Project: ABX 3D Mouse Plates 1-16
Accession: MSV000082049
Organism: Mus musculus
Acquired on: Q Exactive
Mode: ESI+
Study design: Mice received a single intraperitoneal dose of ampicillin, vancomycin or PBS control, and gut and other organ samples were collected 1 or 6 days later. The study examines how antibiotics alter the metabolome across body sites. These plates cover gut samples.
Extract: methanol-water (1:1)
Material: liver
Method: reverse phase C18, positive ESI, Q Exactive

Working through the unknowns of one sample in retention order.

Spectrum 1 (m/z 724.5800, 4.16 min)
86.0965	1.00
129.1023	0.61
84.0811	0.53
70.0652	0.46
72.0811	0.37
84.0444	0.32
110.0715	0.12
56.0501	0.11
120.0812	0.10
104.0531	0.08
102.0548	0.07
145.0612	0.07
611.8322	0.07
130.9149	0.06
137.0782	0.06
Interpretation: By mass alone: 145.0612 C5H9N2O3+, 129.1023 C6H13N2O+, 120.0812 C8H10N+, 110.0715 C5H8N3+, 102.0548 C4H8NO2+, 86.0965 C5H12N+, 84.0811 C5H10N+, 84.0444 C4H6NO+, 72.0811 C4H10N+, 70.0652 C4H8N+, 56.0501 C3H6N+.

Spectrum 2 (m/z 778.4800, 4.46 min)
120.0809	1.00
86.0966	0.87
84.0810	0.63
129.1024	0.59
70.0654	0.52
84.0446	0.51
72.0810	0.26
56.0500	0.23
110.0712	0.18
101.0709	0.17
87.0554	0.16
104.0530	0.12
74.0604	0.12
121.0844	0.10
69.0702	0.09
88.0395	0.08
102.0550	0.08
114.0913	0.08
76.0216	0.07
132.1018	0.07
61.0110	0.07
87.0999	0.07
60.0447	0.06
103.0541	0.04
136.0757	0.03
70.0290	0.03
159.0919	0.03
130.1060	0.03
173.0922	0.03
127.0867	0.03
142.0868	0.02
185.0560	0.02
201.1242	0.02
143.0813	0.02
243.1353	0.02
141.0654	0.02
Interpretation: By mass alone: 132.1018 C6H14NO2+, 129.1024 C6H13N2O+, 120.0809 C8H10N+, 114.0913 C6H12NO+, 110.0712 C5H8N3+, 102.0550 C4H8NO2+, 101.0709 C4H9N2O+, 88.0395 C3H6NO2+, 87.0554 C3H7N2O+, 86.0966 C5H12N+, 84.0810 C5H10N+, 84.0446 C4H6NO+, 74.0604 C3H8NO+, 72.0810 C4H10N+, 70.0654 C4H8N+, 69.0702 C5H9+, 60.0447 C2H6NO+, 56.0500 C3H6N+.

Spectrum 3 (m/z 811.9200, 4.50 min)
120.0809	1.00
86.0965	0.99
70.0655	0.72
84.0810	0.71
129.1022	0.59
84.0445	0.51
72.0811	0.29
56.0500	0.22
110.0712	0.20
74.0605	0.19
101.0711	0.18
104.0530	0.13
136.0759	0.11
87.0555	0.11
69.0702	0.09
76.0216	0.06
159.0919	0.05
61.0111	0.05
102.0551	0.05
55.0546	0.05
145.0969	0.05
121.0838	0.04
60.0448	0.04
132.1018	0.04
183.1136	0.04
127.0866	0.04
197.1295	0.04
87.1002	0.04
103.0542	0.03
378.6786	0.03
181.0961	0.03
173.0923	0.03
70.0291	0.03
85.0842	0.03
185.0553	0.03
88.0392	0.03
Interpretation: By mass alone: 159.0919 C10H11N2+, 136.0759 C8H10NO+, 129.1022 C6H13N2O+, 120.0809 C8H10N+, 110.0712 C5H8N3+, 102.0551 C4H8NO2+, 101.0711 C4H9N2O+, 87.0555 C3H7N2O+, 86.0965 C5H12N+, 84.0810 C5H10N+, 84.0445 C4H6NO+, 74.0605 C3H8NO+, 72.0811 C4H10N+, 70.0655 C4H8N+, 69.0702 C5H9+, 56.0500 C3H6N+.

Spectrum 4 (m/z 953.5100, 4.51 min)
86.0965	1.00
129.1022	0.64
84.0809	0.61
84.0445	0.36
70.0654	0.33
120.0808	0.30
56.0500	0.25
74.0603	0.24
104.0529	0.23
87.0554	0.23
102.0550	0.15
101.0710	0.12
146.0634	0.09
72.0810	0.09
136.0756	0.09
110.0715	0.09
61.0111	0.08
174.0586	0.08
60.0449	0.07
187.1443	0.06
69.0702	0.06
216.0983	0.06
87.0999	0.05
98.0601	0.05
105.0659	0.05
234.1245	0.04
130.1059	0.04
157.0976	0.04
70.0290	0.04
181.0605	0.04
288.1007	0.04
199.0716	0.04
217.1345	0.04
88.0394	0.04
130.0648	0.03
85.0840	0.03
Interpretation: By mass alone: 136.0756 C8H10NO+, 129.1022 C6H13N2O+, 120.0808 C8H10N+, 110.0715 C5H8N3+, 105.0659 C3H9N2O2+, 102.0550 C4H8NO2+, 101.0710 C4H9N2O+, 98.0601 C5H8NO+, 87.0554 C3H7N2O+, 86.0965 C5H12N+, 84.0809 C5H10N+, 84.0445 C4H6NO+, 74.0603 C3H8NO+, 72.0810 C4H10N+, 70.0654 C4H8N+, 69.0702 C5H9+, 60.0449 C2H6NO+, 56.0500 C3H6N+.

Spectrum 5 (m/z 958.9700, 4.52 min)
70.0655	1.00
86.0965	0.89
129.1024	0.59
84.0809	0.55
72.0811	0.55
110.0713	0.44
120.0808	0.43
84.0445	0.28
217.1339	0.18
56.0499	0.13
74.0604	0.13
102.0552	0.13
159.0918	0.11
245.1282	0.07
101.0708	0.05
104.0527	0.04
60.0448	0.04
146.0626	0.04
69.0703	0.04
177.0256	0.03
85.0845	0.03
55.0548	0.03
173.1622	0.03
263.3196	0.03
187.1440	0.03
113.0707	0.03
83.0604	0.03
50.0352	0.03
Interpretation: By mass alone: 159.0918 C10H11N2+, 129.1024 C6H13N2O+, 120.0808 C8H10N+, 110.0713 C5H8N3+, 102.0552 C4H8NO2+, 101.0708 C4H9N2O+, 86.0965 C5H12N+, 84.0809 C5H10N+, 84.0445 C4H6NO+, 74.0604 C3H8NO+, 72.0811 C4H10N+, 70.0655 C4H8N+, 56.0499 C3H6N+.

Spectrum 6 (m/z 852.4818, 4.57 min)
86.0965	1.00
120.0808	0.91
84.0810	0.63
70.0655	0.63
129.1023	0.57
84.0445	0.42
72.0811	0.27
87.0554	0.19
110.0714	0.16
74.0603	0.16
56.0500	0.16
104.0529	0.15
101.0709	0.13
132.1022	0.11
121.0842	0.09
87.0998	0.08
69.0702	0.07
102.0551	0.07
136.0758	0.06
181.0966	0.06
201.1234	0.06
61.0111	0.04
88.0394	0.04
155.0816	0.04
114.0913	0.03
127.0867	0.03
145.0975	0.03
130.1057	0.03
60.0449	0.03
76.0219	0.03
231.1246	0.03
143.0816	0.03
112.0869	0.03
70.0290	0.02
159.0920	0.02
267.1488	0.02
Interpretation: By mass alone: 136.0758 C8H10NO+, 132.1022 C6H14NO2+, 129.1023 C6H13N2O+, 120.0808 C8H10N+, 110.0714 C5H8N3+, 102.0551 C4H8NO2+, 101.0709 C4H9N2O+, 87.0554 C3H7N2O+, 86.0965 C5H12N+, 84.0810 C5H10N+, 84.0445 C4H6NO+, 74.0603 C3H8NO+, 72.0811 C4H10N+, 70.0655 C4H8N+, 69.0702 C5H9+, 56.0500 C3H6N+.

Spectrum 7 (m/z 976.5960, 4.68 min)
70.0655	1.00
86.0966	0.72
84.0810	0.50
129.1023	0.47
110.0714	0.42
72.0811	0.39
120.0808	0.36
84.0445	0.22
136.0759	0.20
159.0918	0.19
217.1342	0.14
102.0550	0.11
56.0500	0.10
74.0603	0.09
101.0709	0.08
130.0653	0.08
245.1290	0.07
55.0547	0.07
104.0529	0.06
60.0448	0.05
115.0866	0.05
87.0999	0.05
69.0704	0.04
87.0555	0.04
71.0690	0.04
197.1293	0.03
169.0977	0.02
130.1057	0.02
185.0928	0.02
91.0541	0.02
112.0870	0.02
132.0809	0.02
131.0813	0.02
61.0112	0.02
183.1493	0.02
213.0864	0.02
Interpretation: By mass alone: 159.0918 C10H11N2+, 136.0759 C8H10NO+, 130.0653 C9H8N+, 129.1023 C6H13N2O+, 120.0808 C8H10N+, 110.0714 C5H8N3+, 102.0550 C4H8NO2+, 101.0709 C4H9N2O+, 86.0966 C5H12N+, 84.0810 C5H10N+, 84.0445 C4H6NO+, 74.0603 C3H8NO+, 72.0811 C4H10N+, 70.0655 C4H8N+, 56.0500 C3H6N+, 55.0547 C4H7+.

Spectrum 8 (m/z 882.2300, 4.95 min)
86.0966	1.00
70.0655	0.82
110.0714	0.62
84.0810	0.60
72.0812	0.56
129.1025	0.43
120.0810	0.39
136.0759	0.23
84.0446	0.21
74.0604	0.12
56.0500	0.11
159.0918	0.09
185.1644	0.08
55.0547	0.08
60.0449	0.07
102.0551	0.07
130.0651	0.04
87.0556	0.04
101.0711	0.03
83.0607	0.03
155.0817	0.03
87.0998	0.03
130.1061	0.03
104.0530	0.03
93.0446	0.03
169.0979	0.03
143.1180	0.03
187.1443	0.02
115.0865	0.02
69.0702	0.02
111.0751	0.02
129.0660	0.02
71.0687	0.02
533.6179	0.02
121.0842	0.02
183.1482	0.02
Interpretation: By mass alone: 159.0918 C10H11N2+, 136.0759 C8H10NO+, 129.1025 C6H13N2O+, 120.0810 C8H10N+, 110.0714 C5H8N3+, 102.0551 C4H8NO2+, 86.0966 C5H12N+, 84.0810 C5H10N+, 84.0446 C4H6NO+, 74.0604 C3H8NO+, 72.0812 C4H10N+, 70.0655 C4H8N+, 60.0449 C2H6NO+, 56.0500 C3H6N+, 55.0547 C4H7+.

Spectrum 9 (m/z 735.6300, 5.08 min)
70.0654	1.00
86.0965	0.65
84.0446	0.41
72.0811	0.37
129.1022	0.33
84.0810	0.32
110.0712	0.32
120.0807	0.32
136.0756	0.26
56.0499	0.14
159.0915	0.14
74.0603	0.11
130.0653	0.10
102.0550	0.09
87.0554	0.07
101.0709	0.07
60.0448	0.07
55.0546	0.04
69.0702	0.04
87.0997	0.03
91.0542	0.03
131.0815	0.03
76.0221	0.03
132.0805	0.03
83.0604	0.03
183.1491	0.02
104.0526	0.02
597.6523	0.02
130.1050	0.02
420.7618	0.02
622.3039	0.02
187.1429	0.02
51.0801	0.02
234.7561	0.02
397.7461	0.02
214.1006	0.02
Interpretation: By mass alone: 159.0915 C10H11N2+, 136.0756 C8H10NO+, 130.0653 C9H8N+, 129.1022 C6H13N2O+, 120.0807 C8H10N+, 110.0712 C5H8N3+, 102.0550 C4H8NO2+, 101.0709 C4H9N2O+, 87.0554 C3H7N2O+, 86.0965 C5H12N+, 84.0810 C5H10N+, 84.0446 C4H6NO+, 74.0603 C3H8NO+, 72.0811 C4H10N+, 70.0654 C4H8N+, 60.0448 C2H6NO+, 56.0499 C3H6N+.

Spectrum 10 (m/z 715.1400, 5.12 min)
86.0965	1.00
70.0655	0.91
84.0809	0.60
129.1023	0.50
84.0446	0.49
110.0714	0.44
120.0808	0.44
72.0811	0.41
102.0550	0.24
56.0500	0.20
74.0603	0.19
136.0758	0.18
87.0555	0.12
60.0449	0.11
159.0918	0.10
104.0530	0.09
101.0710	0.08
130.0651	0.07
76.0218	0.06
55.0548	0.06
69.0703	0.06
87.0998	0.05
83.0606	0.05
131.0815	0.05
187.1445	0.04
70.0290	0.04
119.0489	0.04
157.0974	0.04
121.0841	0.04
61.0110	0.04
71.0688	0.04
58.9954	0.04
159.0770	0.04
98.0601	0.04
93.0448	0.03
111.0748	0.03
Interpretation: By mass alone: 159.0918 C10H11N2+, 136.0758 C8H10NO+, 130.0651 C9H8N+, 129.1023 C6H13N2O+, 120.0808 C8H10N+, 110.0714 C5H8N3+, 102.0550 C4H8NO2+, 101.0710 C4H9N2O+, 87.0555 C3H7N2O+, 86.0965 C5H12N+, 84.0809 C5H10N+, 84.0446 C4H6NO+, 74.0603 C3H8NO+, 72.0811 C4H10N+, 70.0655 C4H8N+, 69.0703 C5H9+, 60.0449 C2H6NO+, 56.0500 C3H6N+, 55.0548 C4H7+.

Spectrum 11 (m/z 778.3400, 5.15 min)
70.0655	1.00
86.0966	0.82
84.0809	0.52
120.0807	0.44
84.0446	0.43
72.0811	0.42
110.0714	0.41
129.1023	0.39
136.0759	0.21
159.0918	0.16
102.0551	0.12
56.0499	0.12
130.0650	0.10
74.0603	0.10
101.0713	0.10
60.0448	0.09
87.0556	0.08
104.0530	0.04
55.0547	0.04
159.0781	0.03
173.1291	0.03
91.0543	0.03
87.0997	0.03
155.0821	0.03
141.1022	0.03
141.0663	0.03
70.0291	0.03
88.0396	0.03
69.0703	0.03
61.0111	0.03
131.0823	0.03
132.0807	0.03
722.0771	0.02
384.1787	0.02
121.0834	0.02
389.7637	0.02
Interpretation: By mass alone: 159.0918 C10H11N2+, 136.0759 C8H10NO+, 130.0650 C9H8N+, 129.1023 C6H13N2O+, 120.0807 C8H10N+, 110.0714 C5H8N3+, 102.0551 C4H8NO2+, 101.0713 C4H9N2O+, 87.0556 C3H7N2O+, 86.0966 C5H12N+, 84.0809 C5H10N+, 84.0446 C4H6NO+, 74.0603 C3H8NO+, 72.0811 C4H10N+, 70.0655 C4H8N+, 60.0448 C2H6NO+, 56.0499 C3H6N+.

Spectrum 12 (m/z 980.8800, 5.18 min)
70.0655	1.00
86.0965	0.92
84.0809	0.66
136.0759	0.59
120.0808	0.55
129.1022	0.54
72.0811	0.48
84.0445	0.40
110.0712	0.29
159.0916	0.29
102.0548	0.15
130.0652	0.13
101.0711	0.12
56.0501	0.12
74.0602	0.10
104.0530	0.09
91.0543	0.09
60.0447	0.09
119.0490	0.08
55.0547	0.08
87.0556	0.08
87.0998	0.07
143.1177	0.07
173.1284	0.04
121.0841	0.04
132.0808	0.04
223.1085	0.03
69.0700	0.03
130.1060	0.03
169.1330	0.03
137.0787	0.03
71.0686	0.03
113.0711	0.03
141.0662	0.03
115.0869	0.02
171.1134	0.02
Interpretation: By mass alone: 159.0916 C10H11N2+, 143.1177 C7H15N2O+, 136.0759 C8H10NO+, 130.0652 C9H8N+, 129.1022 C6H13N2O+, 120.0808 C8H10N+, 110.0712 C5H8N3+, 102.0548 C4H8NO2+, 101.0711 C4H9N2O+, 91.0543 C7H7+, 87.0556 C3H7N2O+, 86.0965 C5H12N+, 84.0809 C5H10N+, 84.0445 C4H6NO+, 74.0602 C3H8NO+, 72.0811 C4H10N+, 70.0655 C4H8N+, 60.0447 C2H6NO+, 56.0501 C3H6N+, 55.0547 C4H7+.

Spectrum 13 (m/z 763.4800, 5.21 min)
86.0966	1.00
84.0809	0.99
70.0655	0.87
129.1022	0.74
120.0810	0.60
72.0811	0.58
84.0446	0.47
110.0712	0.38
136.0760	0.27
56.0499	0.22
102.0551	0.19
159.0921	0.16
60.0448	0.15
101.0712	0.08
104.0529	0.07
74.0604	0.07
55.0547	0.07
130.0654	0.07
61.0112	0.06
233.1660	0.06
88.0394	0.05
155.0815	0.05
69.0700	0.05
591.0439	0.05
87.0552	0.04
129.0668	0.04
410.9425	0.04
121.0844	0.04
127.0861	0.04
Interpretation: By mass alone: 159.0921 C10H11N2+, 136.0760 C8H10NO+, 130.0654 C9H8N+, 129.1022 C6H13N2O+, 120.0810 C8H10N+, 110.0712 C5H8N3+, 102.0551 C4H8NO2+, 101.0712 C4H9N2O+, 88.0394 C3H6NO2+, 86.0966 C5H12N+, 84.0809 C5H10N+, 84.0446 C4H6NO+, 74.0604 C3H8NO+, 72.0811 C4H10N+, 70.0655 C4H8N+, 60.0448 C2H6NO+, 56.0499 C3H6N+, 55.0547 C4H7+.

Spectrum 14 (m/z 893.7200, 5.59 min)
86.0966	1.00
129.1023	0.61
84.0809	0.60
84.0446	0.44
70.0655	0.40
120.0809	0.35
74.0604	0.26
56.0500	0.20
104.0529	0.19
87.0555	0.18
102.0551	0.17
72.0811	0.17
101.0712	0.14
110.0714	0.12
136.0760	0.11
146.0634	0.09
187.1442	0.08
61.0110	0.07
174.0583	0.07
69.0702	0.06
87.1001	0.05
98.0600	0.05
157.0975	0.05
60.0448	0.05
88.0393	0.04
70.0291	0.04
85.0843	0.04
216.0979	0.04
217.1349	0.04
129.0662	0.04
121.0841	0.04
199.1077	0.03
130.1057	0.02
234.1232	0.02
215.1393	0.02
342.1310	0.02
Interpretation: By mass alone: 136.0760 C8H10NO+, 129.1023 C6H13N2O+, 120.0809 C8H10N+, 110.0714 C5H8N3+, 102.0551 C4H8NO2+, 101.0712 C4H9N2O+, 98.0600 C5H8NO+, 87.0555 C3H7N2O+, 86.0966 C5H12N+, 84.0809 C5H10N+, 84.0446 C4H6NO+, 74.0604 C3H8NO+, 72.0811 C4H10N+, 70.0655 C4H8N+, 69.0702 C5H9+, 56.0500 C3H6N+.

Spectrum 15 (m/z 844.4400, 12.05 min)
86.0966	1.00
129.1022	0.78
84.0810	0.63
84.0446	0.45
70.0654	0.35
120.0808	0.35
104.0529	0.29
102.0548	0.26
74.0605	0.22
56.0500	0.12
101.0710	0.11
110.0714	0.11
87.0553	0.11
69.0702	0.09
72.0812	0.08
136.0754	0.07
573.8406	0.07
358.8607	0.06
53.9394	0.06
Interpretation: By mass alone: 129.1022 C6H13N2O+, 120.0808 C8H10N+, 110.0714 C5H8N3+, 102.0548 C4H8NO2+, 101.0710 C4H9N2O+, 87.0553 C3H7N2O+, 86.0966 C5H12N+, 84.0810 C5H10N+, 84.0446 C4H6NO+, 74.0605 C3H8NO+, 72.0812 C4H10N+, 70.0654 C4H8N+, 69.0702 C5H9+, 56.0500 C3H6N+.

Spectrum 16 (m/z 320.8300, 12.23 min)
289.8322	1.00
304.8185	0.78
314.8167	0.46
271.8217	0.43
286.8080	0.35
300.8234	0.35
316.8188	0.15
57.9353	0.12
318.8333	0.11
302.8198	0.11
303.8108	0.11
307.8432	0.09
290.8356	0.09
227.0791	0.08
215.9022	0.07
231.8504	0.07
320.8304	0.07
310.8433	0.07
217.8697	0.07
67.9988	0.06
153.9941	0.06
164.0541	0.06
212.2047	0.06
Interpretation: Reads as inorganic or metal-containing ion.
